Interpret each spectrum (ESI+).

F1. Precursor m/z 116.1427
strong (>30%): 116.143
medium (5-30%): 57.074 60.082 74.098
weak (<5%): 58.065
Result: Ion C7H18N+, likely [M+H]+ of C7H17N; structure open. Class: Organonitrogen compounds. This scan alone may not settle the call. RT 3.6 min.
Chance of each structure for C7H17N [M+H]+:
Butylisopropylamine, CCCCNC(C)C, p=0.06
CCCN(CC)CC, p=0.05
none of these, p=0.89
Annotated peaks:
74.098 C4H12N+ loss of C3H6
116.143 C7H18N+ precursor

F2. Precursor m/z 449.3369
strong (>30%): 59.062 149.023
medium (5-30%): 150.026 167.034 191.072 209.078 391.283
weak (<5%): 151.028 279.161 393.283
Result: Tentative composition C26H45N2O4+. Another ion of the same compound would help confirm this. RT 3.5 min.
Annotated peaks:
149.023 C8H5O3+
167.034 C8H7O4+
191.072 C11H11O3+
279.161 C16H23O4+
391.283 C24H39O4+ loss of C2H6N2

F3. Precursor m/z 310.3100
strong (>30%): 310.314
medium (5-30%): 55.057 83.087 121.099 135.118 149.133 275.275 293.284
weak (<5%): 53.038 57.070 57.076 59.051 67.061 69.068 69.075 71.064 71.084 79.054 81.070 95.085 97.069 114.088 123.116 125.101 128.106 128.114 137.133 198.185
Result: Mass differences fit NH3 to 293.284, H2O + NH3 to 275.275. Small ions: 137.133 C10H17+, 95.085 C7H11+, 81.070 C6H9+, 79.054 C6H7+, 57.070 C4H9+. RT 3.6 min.

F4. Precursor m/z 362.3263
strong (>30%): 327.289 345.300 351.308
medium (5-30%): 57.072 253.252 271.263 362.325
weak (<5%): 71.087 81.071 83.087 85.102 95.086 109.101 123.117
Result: Likely the lipid MG 17:0 (C20H40O4, [M+NH4]+). RT 3.2 min.
Annotated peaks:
253.252 C17H33O+
271.263 C17H35O2+ loss of C3H9NO2
327.289 C20H39O3+ loss of H2O + NH3
345.300 C20H41O4+ loss of NH3
362.325 C20H44NO4+ precursor

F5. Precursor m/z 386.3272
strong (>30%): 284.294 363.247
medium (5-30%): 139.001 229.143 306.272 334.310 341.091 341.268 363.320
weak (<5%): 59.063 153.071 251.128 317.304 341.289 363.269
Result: Tentative composition C22H44NO4+. RT 3.5 min.
Annotated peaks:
229.143 C12H21O4+
284.294 C18H38NO+
317.304 C19H41O3+ loss of C3H3NO
341.268 C20H37O4+ loss of C2H7N

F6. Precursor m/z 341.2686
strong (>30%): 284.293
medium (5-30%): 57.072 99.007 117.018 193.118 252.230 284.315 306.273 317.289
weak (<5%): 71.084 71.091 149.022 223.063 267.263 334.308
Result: Tentative composition C20H37O4+. This scan alone may not settle the call. Some main peaks are unassigned, so the spectrum may be mixed. RT 3.5 min.

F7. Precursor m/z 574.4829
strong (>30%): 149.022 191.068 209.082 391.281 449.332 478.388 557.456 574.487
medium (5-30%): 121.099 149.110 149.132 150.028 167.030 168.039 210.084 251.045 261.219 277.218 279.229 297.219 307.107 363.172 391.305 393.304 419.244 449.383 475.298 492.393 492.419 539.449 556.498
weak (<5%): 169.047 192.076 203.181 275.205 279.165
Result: Tentative composition C36H64NO4+. RT 3.5 min.
Annotated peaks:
149.022 C8H5O3+
149.132 C11H17+
209.082 C11H13O4+
277.218 C18H29O2+
297.219 C21H29O+
449.383 C28H51NO3+•
478.388 C29H52NO4+ loss of C7H12
492.419 C34H54NO+ loss of C2H10O3
539.449 C36H59O3+ loss of H2O + NH3
557.456 C36H61O4+ loss of NH3
574.487 C36H64NO4+ precursor

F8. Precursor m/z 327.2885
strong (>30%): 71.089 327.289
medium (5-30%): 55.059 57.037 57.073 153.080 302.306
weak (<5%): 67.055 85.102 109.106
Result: Tentative composition C20H39O3+. This scan alone may not settle the call. RT 3.2 min.

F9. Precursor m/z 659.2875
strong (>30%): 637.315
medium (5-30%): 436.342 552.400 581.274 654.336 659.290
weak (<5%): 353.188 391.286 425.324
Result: Tentative composition C33H50NaO8P2+. Some main peaks are unassigned, so the spectrum may be mixed. RT 3.5 min.

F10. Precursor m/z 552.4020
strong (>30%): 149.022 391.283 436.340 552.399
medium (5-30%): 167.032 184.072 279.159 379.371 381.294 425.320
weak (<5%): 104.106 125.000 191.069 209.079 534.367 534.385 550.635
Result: Tentative composition C28H59NO7P+. This scan alone may not settle the call. RT 3.5 min.

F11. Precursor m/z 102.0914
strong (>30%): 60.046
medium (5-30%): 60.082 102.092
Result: Tentative composition C5H12NO+. This scan alone may not settle the call. Some main peaks are unassigned, so the spectrum may be mixed. RT 3.5 min.

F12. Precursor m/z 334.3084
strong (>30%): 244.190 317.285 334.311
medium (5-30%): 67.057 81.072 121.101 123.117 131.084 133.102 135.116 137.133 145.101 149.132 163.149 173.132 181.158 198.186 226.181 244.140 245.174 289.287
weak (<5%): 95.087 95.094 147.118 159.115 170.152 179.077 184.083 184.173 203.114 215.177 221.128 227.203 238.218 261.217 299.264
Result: Tentative composition C22H40NO+. RT 3.4 min.
Chance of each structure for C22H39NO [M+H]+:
cyclohenicos-3-yne-1-carboxamide, NC(=O)C1CC#CCCCCCCCCCCCCCCCCC1, p=0.07
cyclohenicos-4-yne-1-carboxamide, NC(=O)C1CCC#CCCCCCCCCCCCCCCCC1, p=0.05
none of these, p=0.88
Annotated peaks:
121.101 C9H13+
123.117 C9H15+
133.102 C10H13+
135.116 C10H15+
137.133 C10H17+
145.101 C11H13+
147.118 C11H15+
149.132 C11H17+
163.149 C12H19+
173.132 C13H17+
181.158 C12H21O+
198.186 C12H24NO+
238.218 C15H28NO+ loss of C7H12
317.285 C22H37O+ loss of NH3
334.311 C22H40NO+ precursor

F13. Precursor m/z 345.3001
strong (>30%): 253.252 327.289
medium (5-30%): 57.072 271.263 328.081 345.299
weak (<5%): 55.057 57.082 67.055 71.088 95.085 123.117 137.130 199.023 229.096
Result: Tentatively the lipid MG 17:0 (C20H40O4, [M+H]+). This scan alone may not settle the call. RT 3.3 min.
Annotated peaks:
123.117 C9H15+
253.252 C17H33O+ loss of C3H8O3
271.263 C17H35O2+ loss of C3H6O2
327.289 C20H39O3+ loss of H2O
345.299 C20H41O4+ precursor

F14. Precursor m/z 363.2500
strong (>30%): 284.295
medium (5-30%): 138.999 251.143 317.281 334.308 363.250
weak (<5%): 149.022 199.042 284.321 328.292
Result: The ion is C20H36NaO4+. This scan alone may not settle the call. Some main peaks are unassigned, so the spectrum may be mixed. RT 3.5 min.

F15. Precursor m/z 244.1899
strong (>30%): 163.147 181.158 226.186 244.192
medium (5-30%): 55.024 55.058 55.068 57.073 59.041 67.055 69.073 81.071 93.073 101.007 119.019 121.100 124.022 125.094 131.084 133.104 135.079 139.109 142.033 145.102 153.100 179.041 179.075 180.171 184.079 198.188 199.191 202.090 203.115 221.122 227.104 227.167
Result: The ion is C13H26NO3+. RT 3.4 min.

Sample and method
Organism or sample type: Homo sapiens
Material: plasma
Data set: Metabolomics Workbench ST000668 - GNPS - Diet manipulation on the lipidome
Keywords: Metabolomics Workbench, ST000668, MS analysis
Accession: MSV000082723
